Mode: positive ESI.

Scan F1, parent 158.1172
70.065; 100% [C4H8N+ (C4H8O2 lost)] | 83.049; 5% [C5H7O+ (C3H9NO lost)] | 97.028; 21% | 111.044; 8% | 112.076; 36% [C6H10NO+ (C2H6O lost)] | 116.070; 21% [C5H10NO2+ (C3H6 lost)] | 140.070; 4% | 158.117; 60% [C8H16NO2+ (precursor)]
Call: Ion C8H16NO2+, likely [M+H]+ of C8H15NO2; structure open. Eluted at 2.2 min.

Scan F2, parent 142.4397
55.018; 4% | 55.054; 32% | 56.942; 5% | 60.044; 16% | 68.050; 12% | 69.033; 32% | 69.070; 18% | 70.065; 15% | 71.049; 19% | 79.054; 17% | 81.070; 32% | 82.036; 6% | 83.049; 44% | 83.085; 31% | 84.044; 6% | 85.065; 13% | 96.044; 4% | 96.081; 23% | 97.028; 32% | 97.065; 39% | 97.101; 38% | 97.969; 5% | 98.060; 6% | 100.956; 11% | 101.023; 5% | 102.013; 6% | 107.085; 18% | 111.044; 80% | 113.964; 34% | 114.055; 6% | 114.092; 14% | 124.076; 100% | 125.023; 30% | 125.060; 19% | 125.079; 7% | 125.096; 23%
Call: No confident formula. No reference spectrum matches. Eluted at 2.0 min.

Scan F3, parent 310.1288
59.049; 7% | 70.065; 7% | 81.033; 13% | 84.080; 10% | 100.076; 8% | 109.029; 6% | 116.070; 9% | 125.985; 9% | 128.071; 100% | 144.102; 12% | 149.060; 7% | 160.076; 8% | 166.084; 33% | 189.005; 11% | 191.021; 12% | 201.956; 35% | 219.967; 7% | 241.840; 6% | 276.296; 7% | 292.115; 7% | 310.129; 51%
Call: Small ions: 144.102 C7H14NO2+, 128.071 C6H10NO2+, 116.070 C5H10NO2+, 109.029 C6H5O2+, 100.076 C5H10NO+, 84.080 C5H10N+, 81.033 C5H5O+, 70.065 C4H8N+, 59.049 C3H7O+. No confident formula. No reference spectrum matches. Eluted at 2.0 min.

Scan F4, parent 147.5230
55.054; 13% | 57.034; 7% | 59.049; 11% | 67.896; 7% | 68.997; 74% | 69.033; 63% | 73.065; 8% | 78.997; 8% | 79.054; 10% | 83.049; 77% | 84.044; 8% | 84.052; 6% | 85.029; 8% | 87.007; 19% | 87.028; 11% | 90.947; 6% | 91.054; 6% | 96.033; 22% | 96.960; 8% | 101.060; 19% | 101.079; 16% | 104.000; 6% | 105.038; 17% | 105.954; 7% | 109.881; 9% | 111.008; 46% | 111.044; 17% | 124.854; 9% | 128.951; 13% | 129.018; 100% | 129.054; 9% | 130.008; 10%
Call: No confident formula. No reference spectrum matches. Eluted at 2.0 min.

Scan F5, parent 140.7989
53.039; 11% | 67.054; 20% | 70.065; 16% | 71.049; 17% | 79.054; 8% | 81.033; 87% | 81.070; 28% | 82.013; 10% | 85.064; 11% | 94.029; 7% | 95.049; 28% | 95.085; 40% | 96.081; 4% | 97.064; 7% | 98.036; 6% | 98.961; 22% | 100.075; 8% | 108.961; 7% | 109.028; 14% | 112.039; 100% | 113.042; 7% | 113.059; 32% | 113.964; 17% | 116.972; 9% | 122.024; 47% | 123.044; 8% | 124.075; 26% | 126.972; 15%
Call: No confident formula. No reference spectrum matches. Eluted at 2.1 min.

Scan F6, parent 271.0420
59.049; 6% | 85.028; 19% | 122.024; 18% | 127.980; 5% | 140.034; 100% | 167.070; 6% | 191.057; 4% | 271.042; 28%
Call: The ion is C9H12NaO8+. Another ion of the same compound would help confirm this. Much of the strong signal is not assigned to this ion. Eluted at 2.1 min.

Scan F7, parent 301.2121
92.872; 5% | 116.071; 7% [C5H10NO2+ (C10H19NO2 lost)] | 131.049; 5% [C9H7O+ (C6H22N2O3 lost)] | 144.102; 39% [C7H14NO2+ (C8H15NO2 lost)] | 151.040; 6% [C8H7O3+ (C7H22N2O lost)] | 157.084; 8% | 158.117; 100% [C8H16NO2+ (C7H13NO2 lost)] | 166.084; 42% | 167.070; 20% | 177.055; 12%
Call: Ion C15H29N2O4+, likely [M+H]+ of C15H28N2O4; structure open. Eluted at 2.0 min.

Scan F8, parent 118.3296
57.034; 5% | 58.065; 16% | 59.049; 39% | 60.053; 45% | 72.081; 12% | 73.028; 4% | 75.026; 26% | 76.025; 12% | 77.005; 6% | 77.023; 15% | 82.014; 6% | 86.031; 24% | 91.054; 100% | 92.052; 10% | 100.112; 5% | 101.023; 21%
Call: No confident formula. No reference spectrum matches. Eluted at 2.1 min.

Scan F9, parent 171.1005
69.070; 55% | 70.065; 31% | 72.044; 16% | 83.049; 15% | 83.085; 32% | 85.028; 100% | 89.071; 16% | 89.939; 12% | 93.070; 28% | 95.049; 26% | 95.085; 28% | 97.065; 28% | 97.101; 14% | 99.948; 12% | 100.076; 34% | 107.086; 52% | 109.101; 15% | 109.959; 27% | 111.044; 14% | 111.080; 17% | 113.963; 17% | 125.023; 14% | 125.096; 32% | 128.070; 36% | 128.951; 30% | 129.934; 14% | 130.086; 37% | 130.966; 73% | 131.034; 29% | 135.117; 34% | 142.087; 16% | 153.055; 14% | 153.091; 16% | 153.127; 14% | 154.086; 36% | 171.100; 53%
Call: Losses from the precursor: CH2O2 to 125.096, C2H4O2 to 111.080, CH2O2 + H2O to 107.086, C2H2O3 to 97.101. Small ions: 142.087 C7H12NO2+, 130.086 C6H12NO2+, 128.070 C6H10NO2+, 125.096 C8H13O+, 111.080 C7H11O+, 111.044 C6H7O2+, 109.101 C8H13+, 107.086 C8H11+, 100.076 C5H10NO+, 97.101 C7H13+, 97.065 C6H9O+, 95.085 C7H11+, 95.049 C6H7O+, 93.070 C7H9+, 85.028 C4H5O2+, 83.085 C6H11+, 83.049 C5H7O+, 69.070 C5H9+. No confident formula. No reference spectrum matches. Eluted at 2.1 min.

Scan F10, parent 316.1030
65.994; 7% | 70.065; 21% [C4H8N+] | 80.033; 7% | 84.913; 11% | 87.044; 47% [C4H7O2+] | 90.940; 7% | 91.054; 13% [C7H7+] | 97.058; 9% | 97.112; 9% | 101.936; 8% | 112.076; 24% [C6H10NO+] | 116.071; 11% [C5H10NO2+] | 121.028; 26% [C7H5O2+ (C6H13NO6 lost)] | 123.044; 20% [C7H7O2+ (C6H11NO6 lost)] | 137.975; 9% | 145.971; 8% [C3NO6+ (C10H18O2 lost)] | 149.059; 100% [C9H9O2+ (C4H9NO6 lost)] | 158.082; 19% [C7H12NO3+ (C6H6O5 lost)] | 199.822; 9% | 228.981; 17% | 245.864; 9% | 260.200; 10% | 272.922; 12%
Call: Ion formula probably C13H18NO8+. A better scan would help confirm this. Eluted at 2.2 min.

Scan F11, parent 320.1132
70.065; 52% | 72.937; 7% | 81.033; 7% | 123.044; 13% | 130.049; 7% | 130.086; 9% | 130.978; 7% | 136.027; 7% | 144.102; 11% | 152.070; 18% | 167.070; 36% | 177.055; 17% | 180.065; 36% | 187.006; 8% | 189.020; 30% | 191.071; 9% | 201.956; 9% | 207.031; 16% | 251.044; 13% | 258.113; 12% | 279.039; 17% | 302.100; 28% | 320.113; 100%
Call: Losses from the precursor: C5H7NO3 to 191.071. Small ions: 152.070 C8H10NO2+, 130.049 C5H8NO3+, 123.044 C7H7O2+, 81.033 C5H5O+, 70.065 C4H8N+. Commonly read as 70.065 (proline immonium), though other structures fit. No confident formula. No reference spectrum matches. Eluted at 2.0 min.

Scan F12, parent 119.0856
59.049; 10% | 73.028; 8% | 75.026; 19% | 77.005; 4% | 77.023; 10% | 91.054; 100% [C7H7+ (C2H4 lost)] | 92.058; 7% | 101.023; 21% | 101.059; 8% | 102.013; 5% | 115.964; 10% | 119.085; 26% [C9H11+ (precursor)]
Call: Ion formula probably C9H11+. Eluted at 2.2 min.

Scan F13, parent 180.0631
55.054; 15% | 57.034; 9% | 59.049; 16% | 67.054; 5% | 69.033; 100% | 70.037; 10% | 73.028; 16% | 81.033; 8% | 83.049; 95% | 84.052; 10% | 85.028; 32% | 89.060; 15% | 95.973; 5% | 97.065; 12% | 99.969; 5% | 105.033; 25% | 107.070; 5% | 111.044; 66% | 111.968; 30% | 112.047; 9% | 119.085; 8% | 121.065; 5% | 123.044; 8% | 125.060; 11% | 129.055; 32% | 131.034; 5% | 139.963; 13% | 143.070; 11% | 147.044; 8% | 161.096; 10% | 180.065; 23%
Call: Small ions: 143.070 C7H11O3+, 129.055 C6H9O3+, 125.060 C7H9O2+, 111.044 C6H7O2+, 97.065 C6H9O+, 89.060 C4H9O2+, 85.028 C4H5O2+, 83.049 C5H7O+, 81.033 C5H5O+, 73.028 C3H5O2+, 69.033 C4H5O+, 59.049 C3H7O+, 57.034 C3H5O+, 55.054 C4H7+. Commonly read as 89.060 (polyethylene glycol unit), though other structures fit. No confident formula. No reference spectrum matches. Eluted at 2.2 min.

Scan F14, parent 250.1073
85.028; 15% [C4H5O2+ (C9H11NO2 lost)] | 116.071; 4% [C5H10NO2+ (C8H6O2 lost)] | 118.078; 9% | 120.057; 4% | 123.044; 7% [C7H7O2+ (C6H9NO2 lost)] | 149.023; 5% [C8H5O3+ (C5H11NO lost)] | 161.096; 30% [C11H13O+ (C2H3NO3 lost)] | 162.099; 6% | 167.034; 12% [C8H7O4+ (C5H9N lost)] | 169.050; 9% [C8H9O4+ (C5H7N lost)] | 176.107; 6% [C11H14NO+ (C2H2O3 lost)] | 185.044; 4% | 195.029; 37% | 196.032; 8% | 204.102; 100% [C12H14NO2+ (CH2O2 lost)] | 205.105; 6% | 213.039; 7% | 215.055; 6% | 250.107; 25% [C13H16NO4+ (precursor)]
Call: Ion formula probably C13H16NO4+. Eluted at 2.3 min.

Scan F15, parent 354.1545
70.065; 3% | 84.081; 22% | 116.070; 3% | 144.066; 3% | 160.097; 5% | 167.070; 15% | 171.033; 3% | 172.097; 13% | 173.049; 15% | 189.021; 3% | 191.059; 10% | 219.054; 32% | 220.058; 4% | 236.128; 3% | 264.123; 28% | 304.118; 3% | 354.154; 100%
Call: Small ions: 172.097 C8H14NO3+, 167.070 C9H11O3+, 160.097 C7H14NO3+, 144.066 C6H10NO3+, 116.070 C5H10NO2+, 84.081 C5H10N+, 70.065 C4H8N+. Commonly read as 84.081 (lysine or pipecolate immonium), though other structures fit. No confident formula. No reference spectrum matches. Eluted at 2.0 min.

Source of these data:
Organisms in the study include: Aspergillaceae sp., Meruliaceae sp.
Mass spectrometer: Q Exactive Plus
Run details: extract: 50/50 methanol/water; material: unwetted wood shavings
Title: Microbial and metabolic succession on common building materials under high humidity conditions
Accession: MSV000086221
